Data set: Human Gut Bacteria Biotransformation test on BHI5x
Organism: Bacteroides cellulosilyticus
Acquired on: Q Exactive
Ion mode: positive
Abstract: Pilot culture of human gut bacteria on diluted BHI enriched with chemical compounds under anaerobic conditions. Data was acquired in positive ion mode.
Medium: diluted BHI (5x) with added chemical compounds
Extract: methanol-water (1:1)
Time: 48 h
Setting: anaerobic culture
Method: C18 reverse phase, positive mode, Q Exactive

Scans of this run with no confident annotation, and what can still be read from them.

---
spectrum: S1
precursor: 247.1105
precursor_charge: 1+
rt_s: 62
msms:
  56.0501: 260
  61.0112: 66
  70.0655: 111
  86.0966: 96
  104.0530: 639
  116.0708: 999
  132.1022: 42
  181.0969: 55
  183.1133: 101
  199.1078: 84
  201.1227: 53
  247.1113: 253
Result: Assigned ions: 116.0708 C5H10NO2+, 104.0530 C4H10NS+. [M+H]+ of C10H18N2O3S; probably Methionylproline, CSCCC(N)C(=O)N1CCCC1C(=O)O or a near isomer. Confidence 0.75.
Chance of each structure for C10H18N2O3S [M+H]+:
  Methionylproline, CSCCC(N)C(=O)N1CCCC1C(=O)O (75%)
  not listed (25%)

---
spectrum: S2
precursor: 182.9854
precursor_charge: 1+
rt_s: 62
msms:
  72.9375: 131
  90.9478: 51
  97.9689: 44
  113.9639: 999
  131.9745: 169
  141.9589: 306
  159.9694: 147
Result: Likely inorganic or metal-containing ion. Confidence 0.80.

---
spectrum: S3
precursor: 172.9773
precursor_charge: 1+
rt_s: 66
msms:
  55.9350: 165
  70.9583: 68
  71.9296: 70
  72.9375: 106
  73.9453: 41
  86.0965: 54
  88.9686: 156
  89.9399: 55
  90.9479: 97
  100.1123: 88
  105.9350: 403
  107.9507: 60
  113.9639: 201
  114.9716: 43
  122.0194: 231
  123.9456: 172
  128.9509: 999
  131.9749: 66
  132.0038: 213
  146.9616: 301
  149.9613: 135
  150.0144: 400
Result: Likely inorganic or metal-containing ion. Confidence 0.80.

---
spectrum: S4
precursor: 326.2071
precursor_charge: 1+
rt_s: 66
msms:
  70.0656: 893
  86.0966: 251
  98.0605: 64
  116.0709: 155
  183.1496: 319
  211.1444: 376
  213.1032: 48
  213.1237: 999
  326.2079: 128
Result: Main product ions: 213.1237 C10H17N2O3+, 211.1444 C11H19N2O2+, 183.1496 C10H19N2O+, 70.0656 C4H8N+. [M+H]+ of C16H27N3O4; a weak lead is Ile-Pro-Pro, CCC(C)C(N)C(=O)N1CCCC1C(=O)N1CCCC1C(=O)O or something close to it. Confidence 0.57.
Chance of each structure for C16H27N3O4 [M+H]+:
  Ile-Pro-Pro, CCC(C)C(N)C(=O)N1CCCC1C(=O)N1CCCC1C(=O)O (57%)
  Leu-Pro-Pro, CC(C)CC(N)C(=O)N1CCCC1C(=O)N1CCCC1C(=O)O (13%)
  not listed (30%)

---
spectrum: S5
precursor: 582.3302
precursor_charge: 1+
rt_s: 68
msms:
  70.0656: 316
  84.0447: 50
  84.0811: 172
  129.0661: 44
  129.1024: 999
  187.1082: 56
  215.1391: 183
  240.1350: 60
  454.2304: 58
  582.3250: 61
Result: No confident match or formula.

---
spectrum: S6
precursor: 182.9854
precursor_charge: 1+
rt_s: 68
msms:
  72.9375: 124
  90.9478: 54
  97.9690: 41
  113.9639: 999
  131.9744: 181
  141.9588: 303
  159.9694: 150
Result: Likely inorganic or metal-containing ion. Confidence 0.80.

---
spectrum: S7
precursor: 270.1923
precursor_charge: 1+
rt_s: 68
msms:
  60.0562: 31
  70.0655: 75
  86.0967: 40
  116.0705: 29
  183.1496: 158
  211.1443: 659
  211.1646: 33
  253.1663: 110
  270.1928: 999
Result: Neutral losses: NH3 to 253.1663. Peaks explained: 253.1663 C12H21N4O2+, 211.1443 C11H19N2O2+, 183.1496 C10H19N2O+. [M+H]+ of C12H23N5O2; a weak lead is cyclo(L-Leu-Arg), CC(C)CC1NC(=O)C(CCCNC(=N)N)NC1=O or something close to it. Confidence 0.52.
Chance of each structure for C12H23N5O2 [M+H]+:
  cyclo(L-Leu-Arg), CC(C)CC1NC(=O)C(CCCNC(=N)N)NC1=O (44%)
  CCC(C)C1NC(=O)C(CCCNC(=N)N)NC1=O (in silico) (7%)
  not listed (49%)

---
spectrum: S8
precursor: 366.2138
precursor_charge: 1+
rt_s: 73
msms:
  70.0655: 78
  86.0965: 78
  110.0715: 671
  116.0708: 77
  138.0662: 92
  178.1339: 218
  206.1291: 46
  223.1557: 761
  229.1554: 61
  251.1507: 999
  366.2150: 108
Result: Fragment formulas: 251.1507 C12H19N4O2+, 223.1557 C11H19N4O+, 178.1339 C10H16N3+, 110.0715 C5H8N3+. Ion C17H28N5O4+, likely [M+H]+ of C17H27N5O4; structure open. Confidence 1.00.
Chance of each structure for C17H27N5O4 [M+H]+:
  CCC(C)C(NC(=O)C(N)Cc1cnc[nH]1)C(=O)N1CCCC1C(=O)O (17%)
  CC(C)CC(NC(=O)C(N)Cc1cnc[nH]1)C(=O)N1CCCC1C(=O)O (16%)
  not listed (67%)

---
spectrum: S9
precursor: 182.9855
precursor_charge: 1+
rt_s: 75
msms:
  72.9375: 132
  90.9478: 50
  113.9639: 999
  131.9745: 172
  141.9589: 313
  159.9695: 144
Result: Likely inorganic or metal-containing ion. Confidence 0.80.

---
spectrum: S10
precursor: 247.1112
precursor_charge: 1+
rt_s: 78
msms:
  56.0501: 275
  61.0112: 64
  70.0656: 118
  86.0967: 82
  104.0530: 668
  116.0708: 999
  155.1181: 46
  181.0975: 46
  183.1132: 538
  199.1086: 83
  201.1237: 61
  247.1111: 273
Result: [M+H]+ of C10H18N2O3S; a weak lead is Methionylproline, CSCCC(N)C(=O)N1CCCC1C(=O)O or something close to it. This scan alone may not settle the call. Confidence 0.63.
Chance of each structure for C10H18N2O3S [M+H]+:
  Methionylproline, CSCCC(N)C(=O)N1CCCC1C(=O)O (63%)
  not listed (37%)

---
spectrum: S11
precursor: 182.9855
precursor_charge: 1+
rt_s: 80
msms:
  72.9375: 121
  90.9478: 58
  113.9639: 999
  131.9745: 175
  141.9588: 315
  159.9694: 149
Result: Likely inorganic or metal-containing ion. Confidence 0.80.

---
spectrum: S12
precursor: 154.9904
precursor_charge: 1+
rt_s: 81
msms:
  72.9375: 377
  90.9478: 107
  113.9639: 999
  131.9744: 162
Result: Likely inorganic or metal-containing ion. Confidence 0.80.

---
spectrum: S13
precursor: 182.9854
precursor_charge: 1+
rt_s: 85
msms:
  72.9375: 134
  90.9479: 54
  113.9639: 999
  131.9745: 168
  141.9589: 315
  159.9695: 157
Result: Likely inorganic or metal-containing ion. Confidence 0.80.

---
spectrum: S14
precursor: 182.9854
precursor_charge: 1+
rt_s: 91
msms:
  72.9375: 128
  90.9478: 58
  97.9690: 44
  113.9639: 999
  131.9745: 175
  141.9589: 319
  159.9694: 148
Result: Likely inorganic or metal-containing ion. Confidence 0.80.

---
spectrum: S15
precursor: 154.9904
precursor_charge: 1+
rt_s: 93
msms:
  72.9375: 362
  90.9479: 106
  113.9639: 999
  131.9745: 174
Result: Likely inorganic or metal-containing ion. Confidence 0.80.

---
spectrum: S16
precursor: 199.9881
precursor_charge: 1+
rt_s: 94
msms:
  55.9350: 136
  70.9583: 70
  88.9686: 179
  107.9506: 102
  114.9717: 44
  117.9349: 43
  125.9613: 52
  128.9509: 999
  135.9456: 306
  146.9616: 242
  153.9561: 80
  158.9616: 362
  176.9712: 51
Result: Likely inorganic or metal-containing ion. Confidence 0.80.

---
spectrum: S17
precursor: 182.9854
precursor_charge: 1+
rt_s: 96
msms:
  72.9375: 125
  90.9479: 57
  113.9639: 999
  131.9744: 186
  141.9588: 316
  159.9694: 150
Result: Likely inorganic or metal-containing ion. Confidence 0.80.

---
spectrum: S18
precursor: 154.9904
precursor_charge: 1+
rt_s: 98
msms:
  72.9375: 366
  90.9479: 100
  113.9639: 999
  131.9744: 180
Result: Likely inorganic or metal-containing ion. Confidence 0.80.

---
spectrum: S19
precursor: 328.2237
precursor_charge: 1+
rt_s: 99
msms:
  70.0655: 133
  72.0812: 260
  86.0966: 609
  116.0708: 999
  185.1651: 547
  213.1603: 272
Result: Assigned ions: 213.1603 C11H21N2O2+, 185.1651 C10H21N2O+, 116.0708 C5H10NO2+, 86.0966 C5H12N+, 72.0812 C4H10N+, 70.0655 C4H8N+. [M+H]+ of C16H29N3O4; a weak lead is Leu-Val-Pro, CC(C)CC(N)C(=O)NC(C(=O)N1CCCC1C(=O)O)C(C)C or something close to it. Confidence 0.52.
Chance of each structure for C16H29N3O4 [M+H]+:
  Ile-Val-Pro, CCC(C)C(N)C(=O)NC(C(=O)N1CCCC1C(=O)O)C(C)C (10%)
  Val-Ile-Pro, CCC(C)C(NC(=O)C(N)C(C)C)C(=O)N1CCCC1C(=O)O (8%)
  Leu-Val-Pro, CC(C)CC(N)C(=O)NC(C(=O)N1CCCC1C(=O)O)C(C)C (6%)
  Val-Leu-Pro, CC(C)CC(NC(=O)C(N)C(C)C)C(=O)N1CCCC1C(=O)O (4%)
  not listed (72%)

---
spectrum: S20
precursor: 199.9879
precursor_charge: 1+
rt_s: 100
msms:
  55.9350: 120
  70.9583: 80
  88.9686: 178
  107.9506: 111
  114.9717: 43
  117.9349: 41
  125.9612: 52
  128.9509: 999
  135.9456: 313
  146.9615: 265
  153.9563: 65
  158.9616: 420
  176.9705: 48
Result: Likely inorganic or metal-containing ion. Confidence 0.80.

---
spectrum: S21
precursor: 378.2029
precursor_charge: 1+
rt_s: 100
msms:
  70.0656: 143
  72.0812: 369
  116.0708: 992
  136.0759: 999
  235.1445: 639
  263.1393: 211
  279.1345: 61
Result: Peaks explained: 136.0759 C8H10NO+, 116.0708 C5H10NO2+. [M+H]+ of C19H27N3O5; a weak lead is Tyr-Val-Pro, CC(C)C(NC(=O)C(N)Cc1ccc(O)cc1)C(=O)N1CCCC1C(=O)O or something close to it. Confidence 0.52.
Chance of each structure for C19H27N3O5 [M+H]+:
  Val-Tyr-Pro, CC(C)C(N)C(=O)NC(Cc1ccc(O)cc1)C(=O)N1CCCC1C(=O)O (27%)
  Tyr-Val-Pro, CC(C)C(NC(=O)C(N)Cc1ccc(O)cc1)C(=O)N1CCCC1C(=O)O (20%)
  not listed (53%)

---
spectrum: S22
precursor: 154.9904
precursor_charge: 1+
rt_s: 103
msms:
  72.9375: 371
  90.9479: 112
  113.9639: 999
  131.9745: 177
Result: Likely inorganic or metal-containing ion. Confidence 0.80.
